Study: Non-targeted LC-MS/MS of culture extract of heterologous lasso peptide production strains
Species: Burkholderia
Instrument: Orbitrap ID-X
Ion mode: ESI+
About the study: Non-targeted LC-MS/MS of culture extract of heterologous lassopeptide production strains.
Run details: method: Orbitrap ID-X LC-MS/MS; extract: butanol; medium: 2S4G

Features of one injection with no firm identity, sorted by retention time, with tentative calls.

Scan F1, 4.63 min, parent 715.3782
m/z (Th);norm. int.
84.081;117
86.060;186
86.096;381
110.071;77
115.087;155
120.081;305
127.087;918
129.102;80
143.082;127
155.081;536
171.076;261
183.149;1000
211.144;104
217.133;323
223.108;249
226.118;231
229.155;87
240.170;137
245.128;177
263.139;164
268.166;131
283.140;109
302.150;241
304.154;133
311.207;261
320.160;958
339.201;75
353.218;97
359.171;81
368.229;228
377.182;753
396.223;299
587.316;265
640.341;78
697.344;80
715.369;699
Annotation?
Small ions: 171.076 C7H11N2O3+, 155.081 C7H11N2O2+, 143.082 C6H11N2O2+, 129.102 C6H13N2O+, 127.087 C6H11N2O+, 120.081 C8H10N+, 115.087 C5H11N2O+, 110.071 C5H8N3+, 86.096 C5H12N+, 86.060 C4H8NO+, 84.081 C5H10N+. Commonly read as 120.081 (phenylalanine immonium), 86.096 (leucine or isoleucine immonium), though other structures fit.

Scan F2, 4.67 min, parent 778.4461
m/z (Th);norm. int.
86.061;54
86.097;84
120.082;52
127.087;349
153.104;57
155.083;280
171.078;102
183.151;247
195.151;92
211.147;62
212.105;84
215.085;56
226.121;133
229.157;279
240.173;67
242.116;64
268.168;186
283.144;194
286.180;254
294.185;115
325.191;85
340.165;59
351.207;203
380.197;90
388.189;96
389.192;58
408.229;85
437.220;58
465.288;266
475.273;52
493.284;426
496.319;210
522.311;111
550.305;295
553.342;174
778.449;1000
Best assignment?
Small ions: 86.097 C5H12N+, 86.061 C4H8NO+. Commonly read as 86.097 (leucine or isoleucine immonium), though other structures fit.

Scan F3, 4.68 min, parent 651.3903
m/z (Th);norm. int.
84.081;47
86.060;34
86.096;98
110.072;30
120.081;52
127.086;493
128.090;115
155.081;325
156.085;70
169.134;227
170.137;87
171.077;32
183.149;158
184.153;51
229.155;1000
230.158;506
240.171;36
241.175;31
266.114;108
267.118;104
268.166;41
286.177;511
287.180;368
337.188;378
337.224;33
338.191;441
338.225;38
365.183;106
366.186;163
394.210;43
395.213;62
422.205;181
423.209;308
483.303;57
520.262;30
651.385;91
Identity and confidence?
C31H52N7O8+; most likely C31H51N7O8 as [M+H]+. No structure assigned. Likely class: Polypeptides. The selected precursor is its M+1 isotope peak.

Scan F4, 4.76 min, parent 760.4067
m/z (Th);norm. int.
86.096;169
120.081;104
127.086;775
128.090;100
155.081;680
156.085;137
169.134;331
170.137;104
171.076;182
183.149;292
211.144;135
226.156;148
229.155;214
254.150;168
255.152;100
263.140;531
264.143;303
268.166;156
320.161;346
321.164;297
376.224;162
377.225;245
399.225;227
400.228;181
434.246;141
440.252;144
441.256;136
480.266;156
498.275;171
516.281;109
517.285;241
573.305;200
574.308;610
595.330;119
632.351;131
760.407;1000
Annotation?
Small ions: 171.076 C7H11N2O3+, 169.134 C9H17N2O+, 155.081 C7H11N2O2+, 127.086 C6H11N2O+, 120.081 C8H10N+, 86.096 C5H12N+. Commonly read as 86.096 (leucine or isoleucine immonium), though other structures fit.

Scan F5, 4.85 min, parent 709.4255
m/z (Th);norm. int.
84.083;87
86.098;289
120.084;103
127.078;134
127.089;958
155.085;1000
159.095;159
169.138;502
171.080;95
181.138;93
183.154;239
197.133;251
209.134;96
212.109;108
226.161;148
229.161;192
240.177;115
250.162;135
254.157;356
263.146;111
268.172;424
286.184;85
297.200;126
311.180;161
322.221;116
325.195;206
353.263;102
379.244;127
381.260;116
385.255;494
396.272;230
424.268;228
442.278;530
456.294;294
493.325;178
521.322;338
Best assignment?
Small ions: 155.085 C12H11+.

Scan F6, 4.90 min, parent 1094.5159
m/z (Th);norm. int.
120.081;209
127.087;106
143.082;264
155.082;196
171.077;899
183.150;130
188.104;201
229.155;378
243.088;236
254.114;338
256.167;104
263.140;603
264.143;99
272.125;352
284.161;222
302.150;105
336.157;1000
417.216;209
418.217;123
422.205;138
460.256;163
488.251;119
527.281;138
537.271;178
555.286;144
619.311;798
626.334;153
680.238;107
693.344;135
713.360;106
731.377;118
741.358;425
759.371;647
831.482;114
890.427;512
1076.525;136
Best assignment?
Best ion formula, uncertain: C51H72N11O16+.
Assigned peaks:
- 120.081 C8H10N+
- 127.087 C6H11N2O+
- 143.082 C6H11N2O2+
- 155.082 C7H11N2O2+
- 171.077 C7H11N2O3+
- 183.150 C10H19N2O+
- 188.104 C7H14N3O3+
- 229.155 C11H21N2O3+
- 243.088 C12H11N4O2+
- 263.140 C14H19N2O3+
- 302.150 C16H20N3O3+

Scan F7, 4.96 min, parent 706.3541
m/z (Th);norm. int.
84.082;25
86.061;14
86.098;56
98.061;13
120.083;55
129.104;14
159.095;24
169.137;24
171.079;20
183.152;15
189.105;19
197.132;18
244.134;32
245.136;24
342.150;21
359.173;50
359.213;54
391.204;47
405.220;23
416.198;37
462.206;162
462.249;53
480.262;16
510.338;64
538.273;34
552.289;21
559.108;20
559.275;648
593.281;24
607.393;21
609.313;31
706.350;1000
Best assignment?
C34H49N7NaO8+; most likely C34H49N7O8 as [M+Na]+. No structure assigned. Likely class: Polypeptides. Another ion of the same compound would help confirm this.
Assigned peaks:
- 244.134 C15H18NO2+
- 538.273 C25H37N7NaO5+
- 706.350 C34H49N7NaO8+ precursor

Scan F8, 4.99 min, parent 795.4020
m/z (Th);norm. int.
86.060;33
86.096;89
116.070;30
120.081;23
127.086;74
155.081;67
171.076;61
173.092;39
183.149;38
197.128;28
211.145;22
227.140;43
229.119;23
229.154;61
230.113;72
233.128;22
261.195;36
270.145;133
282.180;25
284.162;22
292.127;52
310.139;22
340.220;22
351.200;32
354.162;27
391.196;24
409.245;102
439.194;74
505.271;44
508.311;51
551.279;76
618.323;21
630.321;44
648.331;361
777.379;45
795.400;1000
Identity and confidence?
C37H56N8NaO10+; most likely C37H56N8O10 as [M+Na]+. No structure assigned. Likely class: Carboxylic acids and derivatives. Another ion of the same compound would help confirm this.
Assigned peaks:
- 86.060 C4H8NO+
- 86.096 C5H12N+
- 116.070 C5H10NO2+
- 120.081 C8H10N+
- 127.086 C6H11N2O+
- 155.081 C7H11N2O2+
- 171.076 C7H11N2O3+
- 173.092 C7H13N2O3+
- 183.149 C10H19N2O+
- 197.128 C10H17N2O2+
- 227.140 C11H19N2O3+
- 229.119 C10H17N2O4+
- 229.154 C11H21N2O3+
- 233.128 C13H17N2O2+
- 261.195 C16H25N2O+
- 282.180 C12H25N3NaO3+
- 292.127 C12H19N3NaO4+
- 630.321 C28H45N7NaO8+
- 795.400 C37H56N8NaO10+ precursor
